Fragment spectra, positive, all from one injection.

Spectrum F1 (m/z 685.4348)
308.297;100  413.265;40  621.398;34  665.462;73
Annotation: Ion formula C42H63NaO4P+; adduct and structure open. A better scan would help confirm this. Some main peaks are unassigned, so the spectrum may be mixed. Elutes at 9.6 min.

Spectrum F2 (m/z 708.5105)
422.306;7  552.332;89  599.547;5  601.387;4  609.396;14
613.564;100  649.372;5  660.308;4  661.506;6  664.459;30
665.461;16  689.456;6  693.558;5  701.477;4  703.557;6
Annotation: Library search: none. Candidate ion formulas, none certain: C37H76NO7P2+ 0.24. Elutes at 9.8 min.

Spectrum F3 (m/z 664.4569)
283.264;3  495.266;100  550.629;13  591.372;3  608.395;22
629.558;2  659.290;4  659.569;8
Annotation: Tentative composition C42H64O4P+. What was isolated is the M+1 isotope of that ion. Estimated probability 0.69. Elutes at 9.7 min.

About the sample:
Source: Bacillus
MS platform: Waters Vion IMS QTof
Preparation in this study: Broth supernatant extracted with ethyl acetate, dried, resuspended in 1:1 acetonitrile:water with 1% formic acid, diluted in methanol, filtered. UPLC BEH C18 reversed phase, low pH, Vion IMS QTof.
Sample metadata: extract: ethyl acetate; strain: Bacillus phylogenetic group B1; material: fermentation broth supernatant; chromatography: Reversed phase; ACQUITY UPLC BEH C18 (50 x 2.1mm,1.7um)
Data set: Metabolomics and Molecular Networking-Guided Screening of Bacillus-Derived Bioactive Compounds Against a Highly Lethal Vibrio Species
